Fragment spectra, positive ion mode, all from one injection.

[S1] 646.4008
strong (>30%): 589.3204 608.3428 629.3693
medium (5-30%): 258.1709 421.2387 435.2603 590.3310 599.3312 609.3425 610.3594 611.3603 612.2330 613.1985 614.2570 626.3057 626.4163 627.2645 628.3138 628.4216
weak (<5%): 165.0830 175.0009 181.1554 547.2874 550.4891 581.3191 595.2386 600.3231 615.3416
The ion is C29H60NO14+. This scan alone may not settle the call. Some main peaks are unassigned, so the spectrum may be mixed. RT = 311 s

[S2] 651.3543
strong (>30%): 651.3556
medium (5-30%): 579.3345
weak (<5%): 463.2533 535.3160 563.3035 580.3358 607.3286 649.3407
Tentative composition C29H56NaO14+. Another ion of the same compound would help confirm this. RT = 313 s

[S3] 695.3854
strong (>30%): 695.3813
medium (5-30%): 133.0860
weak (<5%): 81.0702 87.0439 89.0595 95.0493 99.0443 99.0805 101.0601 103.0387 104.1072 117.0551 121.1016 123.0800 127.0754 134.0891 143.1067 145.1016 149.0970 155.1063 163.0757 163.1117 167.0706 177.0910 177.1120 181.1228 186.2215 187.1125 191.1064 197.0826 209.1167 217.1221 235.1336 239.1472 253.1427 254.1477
Small ions: 167.0706 C9H11O3+, 163.1117 C11H15O+, 145.1016 C11H13+, 143.1067 C8H15O2+, 127.0754 C7H11O2+, 121.1016 C9H13+, 117.0551 C5H9O3+, 104.1072 C5H14NO+, 103.0387 C4H7O3+, 101.0601 C5H9O2+, 99.0805 C6H11O+, 99.0443 C5H7O2+, 95.0493 C6H7O+, 89.0595 C4H9O2+, 87.0439 C4H7O2+, 81.0702 C6H9+. Often a marker: 104.1072 (choline), 89.0595 (polyethylene glycol unit); isomers are possible. RT = 314 s

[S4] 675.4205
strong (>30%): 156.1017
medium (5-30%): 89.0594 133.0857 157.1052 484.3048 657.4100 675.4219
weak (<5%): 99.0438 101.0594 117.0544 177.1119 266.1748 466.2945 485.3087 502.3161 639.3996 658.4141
Ranked ion formulas (unconfirmed): C37H59N2O9+ (87% of fragment height). If right, neutral C37H58N2O9, [M+H]+. Assuming C37H59N2O9+: fragment formulas: 657.4100 C37H57N2O8+, 639.3996 C37H55N2O7+, 484.3048 C29H42NO5+, 156.1017 C8H14NO2+, 99.0438 C5H7O2+. Precursor loses H2O to 657.4100. RT = 317 s

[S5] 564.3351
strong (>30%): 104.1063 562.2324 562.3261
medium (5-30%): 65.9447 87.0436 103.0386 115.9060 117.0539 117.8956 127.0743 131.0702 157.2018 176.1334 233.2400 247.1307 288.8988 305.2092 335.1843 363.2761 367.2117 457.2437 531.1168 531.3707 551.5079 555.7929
The ion is C27H50NO11+. This scan alone may not settle the call. RT = 323 s

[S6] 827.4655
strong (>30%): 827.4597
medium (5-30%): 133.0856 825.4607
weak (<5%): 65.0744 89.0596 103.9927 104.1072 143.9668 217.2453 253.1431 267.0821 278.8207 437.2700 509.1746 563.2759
Small ions: 104.1072 C5H14NO+, 89.0596 C4H9O2+. Often a marker: 104.1072 (choline), 89.0596 (polyethylene glycol unit); isomers are possible. RT = 326 s

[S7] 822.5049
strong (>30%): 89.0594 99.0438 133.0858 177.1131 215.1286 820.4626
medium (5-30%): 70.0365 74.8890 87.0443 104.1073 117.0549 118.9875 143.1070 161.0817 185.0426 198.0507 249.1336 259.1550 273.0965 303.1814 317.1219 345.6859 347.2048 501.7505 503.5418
Tentative composition C37H76NO18+. This scan alone may not settle the call. RT = 328 s.
Assigned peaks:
  87.0443 = C4H7O2+
  89.0594 = C4H9O2+
  99.0438 = C5H7O2+
  117.0549 = C5H9O3+
  143.1070 = C8H15O2+
  249.1336 = C11H21O6+
  259.1550 = C16H21NO2+•
  273.0965 = C12H17O7+
  303.1814 = C18H25NO3+•
  317.1219 = C14H21O8+
  347.2048 = C17H31O7+

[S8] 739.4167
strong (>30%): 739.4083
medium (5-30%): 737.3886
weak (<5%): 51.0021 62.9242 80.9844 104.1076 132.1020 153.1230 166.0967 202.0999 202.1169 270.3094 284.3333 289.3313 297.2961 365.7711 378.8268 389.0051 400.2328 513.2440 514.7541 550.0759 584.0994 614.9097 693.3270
Small ions: 166.0967 C8H12N3O+, 132.1020 C6H14NO2+, 104.1076 C5H14NO+. RT = 328 s

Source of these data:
Organism: Ostreopsis
Acquired on: LTQ Orbitrap Elite
Study design: Non-targeted LC-MS/MS of the exometabolome of an Ostreopsis dinoflagellate culture. Supernatant was extracted on PPL cartridges at pH 2 and pH 8 and compared with blanks and a palytoxin standard.
Preparation in this study: Culture supernatant extracted by solid phase extraction on PPL at pH 2 or pH 8, eluted with methanol; LC-MS/MS on LTQ Orbitrap Elite, HCD 25 fragmentation in some runs.
Extract: PPL solid phase extraction at pH 2
Method: HCD 25 fragmentation
Material: culture supernatant
Data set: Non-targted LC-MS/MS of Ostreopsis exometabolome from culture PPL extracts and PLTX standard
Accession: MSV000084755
